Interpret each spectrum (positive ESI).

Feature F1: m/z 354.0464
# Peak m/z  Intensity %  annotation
261.0459  10
289.0408  9
308.0414  100  C14H14NO3S2+
309.0448  7
336.0362  15  C15H14NO4S2+
354.0469  30  precursor
Best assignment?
Best ion formula, uncertain: C15H16NO5S2+. Elutes at 4.7 min.

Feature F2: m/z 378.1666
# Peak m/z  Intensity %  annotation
121.0287  3
126.0916  74  C7H12NO+
127.0950  3
162.0553  4  C9H8NO2+
201.1237  3  C9H17N2O3+
207.0771  3
208.0609  6  C10H10NO4+
258.1454  3  C11H20N3O4+
318.1457  3  C16H20N3O4+
319.1295  3  C16H19N2O5+
332.1612  5  C17H22N3O4+
336.1558  5  C16H22N3O5+
360.1561  2
378.1667  100  precursor
Best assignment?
Likely formula C18H23N3O6 ([M+H]+, ion C18H24N3O6+). Elutes at 3.7 min.

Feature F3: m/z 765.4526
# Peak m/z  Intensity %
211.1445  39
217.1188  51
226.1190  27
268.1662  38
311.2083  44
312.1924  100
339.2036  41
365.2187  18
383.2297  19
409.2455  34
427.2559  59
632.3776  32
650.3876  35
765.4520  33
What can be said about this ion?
No formula scored well. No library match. Elutes at 3.3 min.

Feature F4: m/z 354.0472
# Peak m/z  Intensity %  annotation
261.0462  4
289.0409  10
308.0415  100  C14H14NO3S2+
309.0450  6
336.0365  16  C15H14NO4S2+
354.0471  61  precursor
Best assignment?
Best ion formula, uncertain: C15H16NO5S2+. Elutes at 3.8 min.

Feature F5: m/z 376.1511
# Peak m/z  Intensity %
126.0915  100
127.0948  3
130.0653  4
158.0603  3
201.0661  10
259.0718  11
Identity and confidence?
Small ions: 126.0915 C7H12NO+. Candidate ion formulas, none certain: C18H22N3O6+, score 0.10. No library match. Elutes at 4.1 min.

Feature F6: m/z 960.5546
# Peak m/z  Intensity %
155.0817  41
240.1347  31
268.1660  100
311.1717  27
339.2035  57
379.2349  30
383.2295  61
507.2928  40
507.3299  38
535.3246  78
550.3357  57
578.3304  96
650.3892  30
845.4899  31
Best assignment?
Small ions: 155.0817 C7H11N2O2+. No formula scored well. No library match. Elutes at 3.6 min.

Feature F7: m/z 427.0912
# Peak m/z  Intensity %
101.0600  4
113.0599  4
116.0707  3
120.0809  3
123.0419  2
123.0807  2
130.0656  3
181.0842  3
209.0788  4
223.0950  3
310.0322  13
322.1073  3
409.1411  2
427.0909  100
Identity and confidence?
Small ions: 130.0656 C9H8N+, 123.0807 C8H11O+, 120.0809 C8H10N+, 116.0707 C5H10NO2+, 113.0599 C6H9O2+, 101.0600 C5H9O2+. Often a marker: 130.0656 (indole methylene), 120.0809 (phenylalanine immonium); isomers are possible. Candidate ion formulas, none certain: C16H19N4O8S+, score 0.12. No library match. Elutes at 4.1 min.

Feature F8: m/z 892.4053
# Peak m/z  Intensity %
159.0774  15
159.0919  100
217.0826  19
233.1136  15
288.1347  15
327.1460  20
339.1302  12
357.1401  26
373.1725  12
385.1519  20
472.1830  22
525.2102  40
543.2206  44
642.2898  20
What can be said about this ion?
Small ions: 159.0919 C10H11N2+. Often a marker: 159.0919 (tryptophan immonium); isomers are possible. No formula scored well. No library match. Elutes at 3.2 min.

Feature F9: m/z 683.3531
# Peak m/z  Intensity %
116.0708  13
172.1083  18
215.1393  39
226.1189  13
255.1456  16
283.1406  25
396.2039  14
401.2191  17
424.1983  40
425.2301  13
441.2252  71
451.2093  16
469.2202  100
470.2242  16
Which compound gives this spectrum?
Small ions: 116.0708 C5H10NO2+. No formula scored well. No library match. Elutes at 3.2 min.

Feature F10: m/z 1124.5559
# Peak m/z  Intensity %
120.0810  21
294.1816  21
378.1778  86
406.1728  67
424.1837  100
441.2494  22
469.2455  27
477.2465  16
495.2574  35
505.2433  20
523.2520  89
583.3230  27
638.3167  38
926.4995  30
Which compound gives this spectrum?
Small ions: 120.0810 C8H10N+. Often a marker: 120.0810 (phenylalanine immonium); isomers are possible. No formula scored well. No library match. Elutes at 4.0 min.

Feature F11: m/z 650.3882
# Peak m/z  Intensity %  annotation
155.0818  45  C7H11N2O2+
172.1083  13  C7H14N3O2+
229.1550  8  C11H21N2O3+
240.1710  16  C12H22N3O2+
268.1660  100  C13H22N3O3+
269.1695  7
383.2295  43  C18H31N4O5+
394.2454  10
422.2406  21  C20H32N5O5+
507.3297  62
508.3329  11
535.3246  52
536.3281  9
650.3882  7  precursor
What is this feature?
Best ion formula, uncertain: C31H52N7O8+. Elutes at 3.5 min.

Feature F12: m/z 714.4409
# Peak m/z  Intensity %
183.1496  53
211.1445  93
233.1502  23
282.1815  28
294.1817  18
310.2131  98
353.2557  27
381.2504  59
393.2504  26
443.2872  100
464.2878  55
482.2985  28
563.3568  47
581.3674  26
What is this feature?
No formula scored well. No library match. Elutes at 3.5 min.

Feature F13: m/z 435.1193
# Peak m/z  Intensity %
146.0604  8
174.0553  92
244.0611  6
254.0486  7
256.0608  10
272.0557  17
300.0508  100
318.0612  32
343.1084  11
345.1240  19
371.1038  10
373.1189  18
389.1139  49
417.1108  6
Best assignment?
Precursor loses CH2O2 to 389.1139. Candidate ion formulas, none certain: C23H19N2O7+, score 0.83. Top candidate: [M+H]+ of C23H18N2O7. Under C23H19N2O7+: fragment formulas: 389.1139 C22H17N2O5+, 373.1189 C22H17N2O4+, 371.1038 C22H15N2O4+, 345.1240 C21H17N2O3+, 343.1084 C21H15N2O3+, 318.0612 C15H12NO7+, 300.0508 C15H10NO6+, 272.0557 C14H10NO5+, 256.0608 C14H10NO4+, 244.0611 C13H10NO4+, 174.0553 C10H8NO2+, 146.0604 C9H8NO+. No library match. Elutes at 4.1 min.

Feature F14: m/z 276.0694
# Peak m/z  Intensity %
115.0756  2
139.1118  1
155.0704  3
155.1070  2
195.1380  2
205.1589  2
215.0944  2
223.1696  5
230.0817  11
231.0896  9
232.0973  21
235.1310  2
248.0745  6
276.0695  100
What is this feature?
Precursor loses CO to 248.0745. Candidate ion formulas, none certain: C14H14NO3S+, score 0.37. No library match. Elutes at 4.3 min.

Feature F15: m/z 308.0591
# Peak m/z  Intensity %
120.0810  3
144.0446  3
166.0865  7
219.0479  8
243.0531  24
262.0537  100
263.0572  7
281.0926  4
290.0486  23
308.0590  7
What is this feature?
Precursor loses H2O to 290.0486, CH2O2 to 262.0537. Candidate ion formulas, none certain: C14H14NO5S+, score 0.66. Top candidate: [M+H]+ of C14H13NO5S. Under C14H14NO5S+: peaks explained: 290.0486 C14H12NO4S+, 262.0537 C13H12NO3S+, 219.0479 C12H11O2S+. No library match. Elutes at 4.0 min.

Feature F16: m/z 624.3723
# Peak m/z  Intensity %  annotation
116.0710  5  C5H10NO2+
129.1026  5  C6H13N2O+
141.1025  5  C7H13N2O+
155.0818  23  C7H11N2O2+
169.0977  6  C8H13N2O2+
226.1190  29  C10H16N3O3+
240.1712  6  C12H22N3O2+
268.1660  22  C13H22N3O3+
286.1766  100
287.1799  8
311.2083  54  C15H27N4O3+
312.2119  4
339.2034  29  C16H27N4O4+
624.3725  13  precursor
What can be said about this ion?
Best ion formula, uncertain: C29H50N7O8+. Elutes at 3.3 min.
Candidates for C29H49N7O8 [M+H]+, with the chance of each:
  0.08 CCC(C)C(NC(=O)C1CCCN1C(=O)CNC(=O)C(CC(C)C)NC(=O)C(CCC(N)=O)NC(=O)C1CCCN1)C(=O)O (in silico)
  0.05 CCC(C)C1NC(=O)C(C)NC(=O)CNC(=O)C2CCCN2C(=O)C(C(C)O)NC(=O)CN(C)C(=O)C(C(C)CC)NC1=O (in silico)
  0.87 other

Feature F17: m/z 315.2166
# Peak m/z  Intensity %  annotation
109.1014  73  C8H13+
111.1170  52  C8H15+
121.1014  100  C9H13+
123.1170  60  C9H15+
133.1014  51  C10H13+
135.1170  45  C10H15+
137.1327  38  C10H17+
147.1170  53  C11H15+
161.1328  52  C12H17+
217.1955  95  C16H25+
233.1904  54  C16H25O+
235.2060  42  C16H27O+
271.2273  61  C16H31O3+
279.1960  66  C17H27O3+
Best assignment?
Best ion formula, uncertain: C17H31O5+. Elutes at 6.7 min.

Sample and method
Species: Streptomyces sp.
MS platform: Q Exactive
Medium: ISP-2 agar
Time: 14 days
Method: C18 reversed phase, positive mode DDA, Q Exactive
Extract: methanol
Material: culture extract
Data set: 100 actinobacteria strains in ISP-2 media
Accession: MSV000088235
